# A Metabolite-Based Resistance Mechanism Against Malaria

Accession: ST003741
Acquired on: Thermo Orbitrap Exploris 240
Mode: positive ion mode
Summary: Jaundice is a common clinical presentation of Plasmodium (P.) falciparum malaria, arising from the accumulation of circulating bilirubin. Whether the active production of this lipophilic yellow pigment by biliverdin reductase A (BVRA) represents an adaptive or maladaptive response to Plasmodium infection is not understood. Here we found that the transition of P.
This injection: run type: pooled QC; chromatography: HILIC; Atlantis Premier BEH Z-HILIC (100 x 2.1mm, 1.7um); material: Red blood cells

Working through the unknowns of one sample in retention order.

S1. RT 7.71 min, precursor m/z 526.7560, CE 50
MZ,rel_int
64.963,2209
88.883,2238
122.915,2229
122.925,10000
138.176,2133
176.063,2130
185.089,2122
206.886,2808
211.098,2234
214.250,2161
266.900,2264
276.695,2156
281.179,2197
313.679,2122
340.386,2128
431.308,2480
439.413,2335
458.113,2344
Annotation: Reads as inorganic or metal-containing ion. This scan alone may not settle the call.

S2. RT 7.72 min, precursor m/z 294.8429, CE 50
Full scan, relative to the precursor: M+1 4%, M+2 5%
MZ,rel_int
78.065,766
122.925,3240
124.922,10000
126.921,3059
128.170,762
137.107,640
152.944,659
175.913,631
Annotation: Reads as inorganic or metal-containing ion.

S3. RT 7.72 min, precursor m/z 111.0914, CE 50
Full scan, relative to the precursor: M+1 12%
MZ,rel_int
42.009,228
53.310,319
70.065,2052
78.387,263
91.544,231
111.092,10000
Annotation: The ion is C6H11N2+. This scan alone may not settle the call.
Assigned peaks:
- 70.065 C4H8N+ (loss of C2H3N)
- 111.092 C6H11N2+ precursor

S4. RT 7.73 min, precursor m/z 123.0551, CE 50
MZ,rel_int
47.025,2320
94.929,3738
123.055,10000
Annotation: The ion is C6H7N2O+. This scan alone may not settle the call. The spectrum may be mixed.

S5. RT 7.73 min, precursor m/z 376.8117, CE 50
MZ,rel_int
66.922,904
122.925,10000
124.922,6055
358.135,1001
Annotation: Reads as inorganic or metal-containing ion.

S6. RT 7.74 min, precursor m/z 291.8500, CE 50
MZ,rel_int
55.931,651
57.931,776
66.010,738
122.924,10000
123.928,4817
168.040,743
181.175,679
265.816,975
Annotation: Reads as inorganic or metal-containing ion. This scan alone may not settle the call.

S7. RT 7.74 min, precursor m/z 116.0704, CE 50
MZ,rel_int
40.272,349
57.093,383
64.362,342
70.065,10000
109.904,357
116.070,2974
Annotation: Ion C5H10NO2+, likely [M+H]+ of C5H9NO2; structure open. This scan alone may not settle the call.
Chance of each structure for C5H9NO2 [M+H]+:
- Proline, O=C(O)C1CCCN1 0.33
- Allylglycine, C=CCC(N)C(=O)O 0.03
- other 0.64
Assigned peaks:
- 70.065 C4H8N+ (loss of CH2O2)
- 116.070 C5H10NO2+ precursor

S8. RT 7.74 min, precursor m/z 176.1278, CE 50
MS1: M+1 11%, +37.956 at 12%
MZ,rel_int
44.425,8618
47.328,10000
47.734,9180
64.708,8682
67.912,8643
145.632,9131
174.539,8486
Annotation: The ion is C8H18NO3+. This scan alone may not settle the call. Much of the strong signal is not assigned to this ion.

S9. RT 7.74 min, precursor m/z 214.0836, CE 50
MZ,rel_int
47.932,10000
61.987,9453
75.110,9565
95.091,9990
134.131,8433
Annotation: The ion is C8H17KNO3+. This ion alone may not settle the call. Much of the strong signal is not assigned to this ion.

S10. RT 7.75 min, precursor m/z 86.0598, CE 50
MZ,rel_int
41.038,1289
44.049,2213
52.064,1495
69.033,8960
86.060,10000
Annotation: Ion C4H8NO+, likely [M+H]+ of C4H7NO; structure open.
Chance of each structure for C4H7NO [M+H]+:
- 2-Pyrrolidinone, OC1=NCCC1 0.31
- cyclopropanecarboxamide, NC(=O)C1CC1 0.09
- crotonoamide, CC=CC(N)=O 0.05
- other 0.55
Assigned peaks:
- 41.038 C3H5+ (loss of CH3NO)
- 44.049 C2H6N+ (loss of C2H2O)
- 69.033 C4H5O+ (loss of NH3)
- 86.060 C4H8NO+ precursor

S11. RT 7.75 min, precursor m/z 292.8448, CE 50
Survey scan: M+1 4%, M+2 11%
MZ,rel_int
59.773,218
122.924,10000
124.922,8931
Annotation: Reads as inorganic or metal-containing ion. This scan alone may not settle the call.

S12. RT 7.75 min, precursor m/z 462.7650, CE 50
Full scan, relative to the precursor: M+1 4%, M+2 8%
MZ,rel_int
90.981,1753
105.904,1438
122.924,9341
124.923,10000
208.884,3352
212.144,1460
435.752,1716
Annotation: Reads as inorganic or metal-containing ion.

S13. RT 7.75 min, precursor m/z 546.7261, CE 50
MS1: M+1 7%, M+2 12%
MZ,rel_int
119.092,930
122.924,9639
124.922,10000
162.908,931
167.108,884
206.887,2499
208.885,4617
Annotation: Reads as inorganic or metal-containing ion.

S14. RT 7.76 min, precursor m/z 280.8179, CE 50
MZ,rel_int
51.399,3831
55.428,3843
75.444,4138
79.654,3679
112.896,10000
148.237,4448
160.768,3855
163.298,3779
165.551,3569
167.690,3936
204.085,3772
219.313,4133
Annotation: Reads as inorganic or metal-containing ion. This scan alone may not settle the call.

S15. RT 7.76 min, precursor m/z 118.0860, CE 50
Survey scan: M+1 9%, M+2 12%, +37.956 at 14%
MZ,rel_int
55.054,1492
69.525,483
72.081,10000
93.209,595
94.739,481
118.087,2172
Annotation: The ion is C5H12NO2+. Likely class: Carboxylic acids and derivatives.
Assigned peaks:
- 55.054 C4H7+ (loss of CH5NO2)
- 72.081 C4H10N+ (loss of CH2O2)
- 118.087 C5H12NO2+ precursor

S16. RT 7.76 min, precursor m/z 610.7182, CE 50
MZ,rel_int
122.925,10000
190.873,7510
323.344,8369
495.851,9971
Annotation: Reads as inorganic or metal-containing ion.

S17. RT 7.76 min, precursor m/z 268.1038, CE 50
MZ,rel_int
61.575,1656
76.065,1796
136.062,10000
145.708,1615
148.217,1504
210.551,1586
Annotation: The ion is C10H14N5O4+. This scan alone may not settle the call.
Chance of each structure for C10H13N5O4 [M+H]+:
- Adenosine, Nc1ncnc2c1ncn2C1OC(CO)C(O)C1O 0.24
- 2-(hydroxymethyl)-5-(2-imino-1H-purin-9-yl)oxolane-3,4-diol, N=c1nc2c(c[nH]1)ncn2C1OC(CO)C(O)C1O 0.04
- other 0.72
Assigned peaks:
- 136.062 C5H6N5+

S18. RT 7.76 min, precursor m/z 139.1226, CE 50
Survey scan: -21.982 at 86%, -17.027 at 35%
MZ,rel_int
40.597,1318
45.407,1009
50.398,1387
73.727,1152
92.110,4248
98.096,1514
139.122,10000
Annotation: The ion is C8H15N2+. This scan alone may not settle the call.

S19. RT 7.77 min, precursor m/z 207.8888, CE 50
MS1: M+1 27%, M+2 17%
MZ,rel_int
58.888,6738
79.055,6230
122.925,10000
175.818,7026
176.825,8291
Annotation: Reads as inorganic or metal-containing ion.

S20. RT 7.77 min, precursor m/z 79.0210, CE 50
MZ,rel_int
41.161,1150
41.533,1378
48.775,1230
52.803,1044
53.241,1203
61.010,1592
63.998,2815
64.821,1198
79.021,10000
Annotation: [M+H]+ of C2H6OS: Dimethyl sulfoxide, C[S+](C)[O-].

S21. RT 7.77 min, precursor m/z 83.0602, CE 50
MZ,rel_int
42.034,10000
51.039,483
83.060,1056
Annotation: The ion is C4H7N2+. This scan alone may not settle the call.
Assigned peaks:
- 42.034 C2H4N+ (loss of C2H3N)
- 83.060 C4H7N2+ precursor

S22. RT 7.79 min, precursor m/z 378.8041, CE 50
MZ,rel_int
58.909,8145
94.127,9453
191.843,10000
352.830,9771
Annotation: Reads as inorganic or metal-containing ion.

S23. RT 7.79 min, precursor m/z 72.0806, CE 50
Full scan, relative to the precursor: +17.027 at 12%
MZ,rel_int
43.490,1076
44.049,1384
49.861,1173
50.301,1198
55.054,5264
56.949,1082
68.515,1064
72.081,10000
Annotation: Ion C4H10N+, likely [M+H]+ of C4H9N; structure open.
Chance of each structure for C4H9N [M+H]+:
- Pyrrolidine, C1CCNC1 0.18
- N-methylprop-1-en-2-amine, C=C(C)NC 0.03
- other 0.79
Assigned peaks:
- 44.049 C2H6N+ (loss of C2H4)
- 55.054 C4H7+ (loss of NH3)
- 72.081 C4H10N+ precursor

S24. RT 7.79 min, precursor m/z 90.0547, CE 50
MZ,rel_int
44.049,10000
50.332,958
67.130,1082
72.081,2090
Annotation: Tentatively Alanine, CC(N)C(=O)O (C3H7NO2, [M+H]+).
Chance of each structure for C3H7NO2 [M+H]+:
- Alanine, CC(N)C(=O)O 0.51
- Sarcosine, CNCC(=O)O 0.13
- other 0.36
Assigned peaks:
- 44.049 C2H6N+ (loss of CH2O2)

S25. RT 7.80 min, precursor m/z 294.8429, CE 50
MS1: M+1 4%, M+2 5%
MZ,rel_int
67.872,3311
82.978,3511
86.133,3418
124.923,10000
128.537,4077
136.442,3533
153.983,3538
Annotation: Reads as inorganic or metal-containing ion. This scan alone may not settle the call.
